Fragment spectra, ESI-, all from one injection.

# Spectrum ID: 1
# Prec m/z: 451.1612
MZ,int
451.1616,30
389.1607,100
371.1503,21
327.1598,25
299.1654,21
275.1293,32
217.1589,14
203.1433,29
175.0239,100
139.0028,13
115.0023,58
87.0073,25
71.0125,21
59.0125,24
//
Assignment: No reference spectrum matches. No confident formula. Neutral losses: C6H8O6 to 275.1293. Energy setting: 27.5.

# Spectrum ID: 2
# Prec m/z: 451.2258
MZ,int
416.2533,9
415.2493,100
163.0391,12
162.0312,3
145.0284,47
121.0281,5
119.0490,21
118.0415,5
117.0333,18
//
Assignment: Best ion formula, uncertain: C25H36ClO5-. Estimated probability 0.68. Energy setting: 27.5.
Assigned peaks: 415.2493 = C25H35O5- (HCl lost)

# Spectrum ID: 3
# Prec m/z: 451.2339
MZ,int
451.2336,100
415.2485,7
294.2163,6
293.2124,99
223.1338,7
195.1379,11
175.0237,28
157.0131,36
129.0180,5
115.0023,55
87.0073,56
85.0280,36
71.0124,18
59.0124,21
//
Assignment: The ion is C24H35O8-. Energy setting: 27.5.

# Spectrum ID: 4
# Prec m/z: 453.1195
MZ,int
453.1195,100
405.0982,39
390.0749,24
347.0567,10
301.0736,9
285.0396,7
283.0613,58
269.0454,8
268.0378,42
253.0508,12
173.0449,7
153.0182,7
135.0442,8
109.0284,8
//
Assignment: Best ion formula, uncertain: C24H21O9-. Estimated probability 0.76. Energy setting: 27.5.
Assigned peaks: 453.1195 = C24H21O9- precursor; 405.0982 = C23H17O7- (CH4O2 lost); 390.0749 = C22H14O7-•; 347.0567 = C20H11O6-; 283.0613 = C16H11O5-; 269.0454 = C15H9O5-; 268.0378 = C15H8O5-•; 253.0508 = C15H9O4-; 173.0449 = C7H9O5-

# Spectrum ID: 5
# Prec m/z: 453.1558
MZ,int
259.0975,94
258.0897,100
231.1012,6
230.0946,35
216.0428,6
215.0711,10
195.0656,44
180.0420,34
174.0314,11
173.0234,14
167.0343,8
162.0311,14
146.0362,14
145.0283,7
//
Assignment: Likely formula C25H26O8 ([M-H]-, ion C25H25O8-). Estimated probability 0.80. Energy setting: 27.5.
Assigned peaks: 259.0975 = C15H15O4-; 258.0897 = C15H14O4-•; 230.0946 = C14H14O3-•; 215.0711 = C13H11O3-; 195.0656 = C10H11O4-; 180.0420 = C9H8O4-•; 167.0343 = C8H7O4-
Candidates for C25H26O8 [M-H]-, with the chance of each: COc1cc(C2Oc3cc(CCc4ccc(O)cc4)cc(OC)c3OC2CO)cc(O)c1O: 0.21; something else: 0.79

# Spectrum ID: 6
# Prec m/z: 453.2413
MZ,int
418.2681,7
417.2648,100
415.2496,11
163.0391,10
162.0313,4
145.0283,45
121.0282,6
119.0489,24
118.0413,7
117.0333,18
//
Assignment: Likely formula C25H38O5 ([M+Cl]-, ion C25H38ClO5-). Energy setting: 27.5.

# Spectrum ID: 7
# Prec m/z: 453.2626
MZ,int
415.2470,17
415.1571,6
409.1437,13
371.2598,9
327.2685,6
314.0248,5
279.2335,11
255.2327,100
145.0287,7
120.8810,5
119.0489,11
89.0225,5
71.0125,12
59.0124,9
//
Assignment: Best ion formula, uncertain: C22H42ClO7-. Estimated probability 0.51. Energy setting: 27.5.
Assigned peaks: 415.2470 = C19H40ClO7- (C3H2 lost); 255.2327 = C16H31O2-
Candidates for C22H42O7 [M+Cl]-, with the chance of each: CCCCCCCCCCCCCCCC(=O)OCC1OC(O)C(O)C(O)C1O: 0.34; 3,4,5-trihydroxy-6-(hydroxymethyl)oxan-2-yl hexadecanoate, CCCCCCCCCCCCCCCC(=O)OC1OC(CO)C(O)C(O)C1O: 0.09; something else: 0.57

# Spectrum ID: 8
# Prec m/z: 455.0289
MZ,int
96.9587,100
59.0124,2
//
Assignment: Likely formula C18H16O12S ([M-H]-, ion C18H15O12S-). Energy setting: 27.5.

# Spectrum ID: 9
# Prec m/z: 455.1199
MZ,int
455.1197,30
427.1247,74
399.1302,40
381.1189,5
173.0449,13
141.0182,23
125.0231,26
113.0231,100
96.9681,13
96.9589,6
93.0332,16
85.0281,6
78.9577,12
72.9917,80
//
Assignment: Likely formula C20H24O12 ([M-H]-, ion C20H23O12-). Energy setting: 27.5.

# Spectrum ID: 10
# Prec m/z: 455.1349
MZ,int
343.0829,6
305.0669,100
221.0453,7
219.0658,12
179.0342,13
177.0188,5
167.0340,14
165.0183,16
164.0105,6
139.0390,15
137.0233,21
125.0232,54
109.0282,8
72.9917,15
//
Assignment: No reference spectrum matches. No confident formula. Energy setting: 27.5.

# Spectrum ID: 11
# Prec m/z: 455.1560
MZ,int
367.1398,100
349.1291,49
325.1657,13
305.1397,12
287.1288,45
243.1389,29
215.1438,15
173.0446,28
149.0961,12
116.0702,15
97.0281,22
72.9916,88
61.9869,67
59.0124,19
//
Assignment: Best ion formula, uncertain: C21H27O11-. Estimated probability 0.80. Energy setting: 27.5.
Assigned peaks: 367.1398 = C18H23O8- (C3H4O3 lost); 349.1291 = C18H21O7-; 325.1657 = C17H25O6-; 305.1397 = C17H21O5-; 287.1288 = C17H19O4-; 243.1389 = C16H19O2-; 215.1438 = C15H19O-

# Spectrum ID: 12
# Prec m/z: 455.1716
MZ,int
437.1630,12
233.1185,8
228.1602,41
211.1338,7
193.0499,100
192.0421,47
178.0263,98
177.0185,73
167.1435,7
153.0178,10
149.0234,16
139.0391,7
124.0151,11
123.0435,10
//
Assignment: Likely formula C25H28O8 ([M-H]-, ion C25H27O8-). Energy setting: 27.5.

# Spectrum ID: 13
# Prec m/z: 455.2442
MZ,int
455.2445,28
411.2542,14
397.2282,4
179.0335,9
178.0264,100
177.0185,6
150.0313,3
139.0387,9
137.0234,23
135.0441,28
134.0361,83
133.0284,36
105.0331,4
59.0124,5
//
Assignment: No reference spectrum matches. No confident formula. Neutral losses: CO2 to 411.2542. Energy setting: 27.5.

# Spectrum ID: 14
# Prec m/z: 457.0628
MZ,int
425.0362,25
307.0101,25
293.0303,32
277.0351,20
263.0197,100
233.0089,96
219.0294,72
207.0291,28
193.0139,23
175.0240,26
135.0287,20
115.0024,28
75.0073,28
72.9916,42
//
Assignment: Best ion formula, uncertain: C18H17O14-. Estimated probability 0.85. Energy setting: 27.5.
Assigned peaks: 425.0362 = C17H13O13- (CH4O lost); 307.0101 = C13H7O9-; 293.0303 = C13H9O8-; 277.0351 = C13H9O7-; 263.0197 = C12H7O7-; 219.0294 = C11H7O5-; 193.0139 = C9H5O5-; 175.0240 = C6H7O6-

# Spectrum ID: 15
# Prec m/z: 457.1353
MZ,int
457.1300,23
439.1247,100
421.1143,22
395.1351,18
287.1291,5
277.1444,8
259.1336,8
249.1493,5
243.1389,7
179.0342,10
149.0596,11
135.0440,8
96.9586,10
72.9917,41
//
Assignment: Best ion formula, uncertain: C20H25O12-. Estimated probability 0.64. Energy setting: 27.5.
Assigned peaks: 439.1247 = C20H23O11- (H2O lost); 421.1143 = C20H21O10- (2 H2O lost); 395.1351 = C19H23O9- (CH2O3 lost); 287.1291 = C17H19O4-; 277.1444 = C16H21O4-; 259.1336 = C16H19O3-; 249.1493 = C15H21O3-; 243.1389 = C16H19O2-; 179.0342 = C9H7O4-

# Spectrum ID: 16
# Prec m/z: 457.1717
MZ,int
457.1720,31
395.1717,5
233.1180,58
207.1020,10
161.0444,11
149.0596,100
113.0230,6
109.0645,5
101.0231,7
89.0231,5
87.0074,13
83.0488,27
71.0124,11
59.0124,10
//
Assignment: Likely formula C21H30O11 ([M-H]-, ion C21H29O11-). Energy setting: 27.5.

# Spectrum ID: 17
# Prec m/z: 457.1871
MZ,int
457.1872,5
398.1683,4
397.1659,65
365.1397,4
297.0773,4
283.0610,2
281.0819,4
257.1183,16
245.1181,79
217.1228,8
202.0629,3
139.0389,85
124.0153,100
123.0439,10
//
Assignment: Best ion formula, uncertain: C25H29O8-. Energy setting: 27.5.

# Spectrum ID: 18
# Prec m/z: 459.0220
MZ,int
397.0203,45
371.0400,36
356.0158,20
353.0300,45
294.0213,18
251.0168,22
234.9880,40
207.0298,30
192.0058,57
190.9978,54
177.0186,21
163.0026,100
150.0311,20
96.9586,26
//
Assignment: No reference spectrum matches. No confident formula. By mass alone: 150.0311 C6H4N3O2-. Energy setting: 27.5.

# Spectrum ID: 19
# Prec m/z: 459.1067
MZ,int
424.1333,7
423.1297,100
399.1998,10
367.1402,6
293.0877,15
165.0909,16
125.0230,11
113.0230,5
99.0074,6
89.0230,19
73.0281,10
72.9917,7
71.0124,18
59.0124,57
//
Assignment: Best ion formula, uncertain: C20H24ClO10-. Energy setting: 27.5.

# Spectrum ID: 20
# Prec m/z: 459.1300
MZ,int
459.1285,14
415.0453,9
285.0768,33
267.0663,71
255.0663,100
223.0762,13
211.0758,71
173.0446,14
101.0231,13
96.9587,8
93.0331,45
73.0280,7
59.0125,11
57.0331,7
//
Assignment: Best ion formula, uncertain: C23H23O10-. Estimated probability 0.90. Energy setting: 27.5.
Assigned peaks: 459.1285 = C23H23O10- precursor; 285.0768 = C16H13O5-; 267.0663 = C16H11O4-; 255.0663 = C15H11O4-; 223.0762 = C15H11O2-; 211.0758 = C14H11O2-

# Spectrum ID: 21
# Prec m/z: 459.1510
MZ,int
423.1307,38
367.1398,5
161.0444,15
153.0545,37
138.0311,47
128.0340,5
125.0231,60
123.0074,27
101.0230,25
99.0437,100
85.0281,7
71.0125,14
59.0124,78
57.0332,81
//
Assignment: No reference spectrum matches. No confident formula. Neutral losses: 2 H2O to 423.1307. By mass alone: 138.0311 C5H4N3O2-. Energy setting: 27.5.

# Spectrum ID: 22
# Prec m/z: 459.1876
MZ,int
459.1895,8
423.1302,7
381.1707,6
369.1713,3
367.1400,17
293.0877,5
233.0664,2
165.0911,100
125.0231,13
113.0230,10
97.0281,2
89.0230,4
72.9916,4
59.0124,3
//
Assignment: Likely formula C21H32O11 ([M-H]-, ion C21H31O11-). Energy setting: 27.5.

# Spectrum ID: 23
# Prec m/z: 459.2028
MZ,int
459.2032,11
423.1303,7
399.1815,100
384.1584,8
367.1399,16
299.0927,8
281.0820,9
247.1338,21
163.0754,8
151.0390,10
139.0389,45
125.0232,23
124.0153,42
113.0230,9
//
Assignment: Best ion formula, uncertain: C25H31O8-. Estimated probability 0.87. Energy setting: 27.5.
Assigned peaks: 459.2032 = C25H31O8- precursor; 399.1815 = C23H27O6- (C2H4O2 lost); 367.1399 = C18H23O8- (C7H8 lost); 299.0927 = C17H15O5-; 281.0820 = C17H13O4-; 247.1338 = C15H19O3-

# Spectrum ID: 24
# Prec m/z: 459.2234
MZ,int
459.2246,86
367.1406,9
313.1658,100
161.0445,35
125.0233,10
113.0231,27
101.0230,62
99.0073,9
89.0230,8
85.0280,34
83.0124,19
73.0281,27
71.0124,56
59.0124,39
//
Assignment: Likely formula C22H36O10 ([M-H]-, ion C22H35O10-). Energy setting: 27.5.

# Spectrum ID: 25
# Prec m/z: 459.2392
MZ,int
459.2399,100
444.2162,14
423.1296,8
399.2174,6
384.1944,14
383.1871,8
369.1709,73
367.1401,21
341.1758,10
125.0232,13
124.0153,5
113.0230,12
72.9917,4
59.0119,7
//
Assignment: Best ion formula, uncertain: C26H35O7-. Estimated probability 0.86. Energy setting: 27.5.
Assigned peaks: 459.2399 = C26H35O7- precursor; 444.2162 = C25H32O7-•; 399.2174 = C24H31O5- (C2H4O2 lost); 384.1944 = C23H28O5-•; 383.1871 = C23H27O5- (C3H8O2 lost); 369.1709 = C22H25O5- (C4H10O2 lost); 341.1758 = C21H25O4-

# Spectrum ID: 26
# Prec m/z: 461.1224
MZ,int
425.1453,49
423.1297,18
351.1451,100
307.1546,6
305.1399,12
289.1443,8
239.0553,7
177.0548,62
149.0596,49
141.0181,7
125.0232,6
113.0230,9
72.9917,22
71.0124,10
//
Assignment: Best ion formula, uncertain: C20H26ClO10-. Energy setting: 27.5.

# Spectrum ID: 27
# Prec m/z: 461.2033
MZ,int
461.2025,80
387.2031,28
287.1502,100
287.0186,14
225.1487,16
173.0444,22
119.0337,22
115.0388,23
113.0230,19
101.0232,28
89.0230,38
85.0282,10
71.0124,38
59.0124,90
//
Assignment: The ion is C21H33O11-. Energy setting: 27.5.

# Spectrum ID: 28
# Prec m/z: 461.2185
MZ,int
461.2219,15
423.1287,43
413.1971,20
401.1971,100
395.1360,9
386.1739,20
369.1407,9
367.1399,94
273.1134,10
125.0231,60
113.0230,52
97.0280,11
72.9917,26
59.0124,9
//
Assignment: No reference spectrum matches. No confident formula. Neutral losses: C2H4O2 to 401.1971. Energy setting: 27.5.

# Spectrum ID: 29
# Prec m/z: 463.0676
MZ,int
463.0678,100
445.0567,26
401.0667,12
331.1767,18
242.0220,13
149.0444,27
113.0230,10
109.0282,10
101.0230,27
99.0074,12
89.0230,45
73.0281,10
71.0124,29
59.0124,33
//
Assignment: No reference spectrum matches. No confident formula. Neutral losses: H2O to 445.0567. Energy setting: 27.5.

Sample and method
Species named by the depositors: Ginkgo biloba
Acquired on: Q Exactive
Data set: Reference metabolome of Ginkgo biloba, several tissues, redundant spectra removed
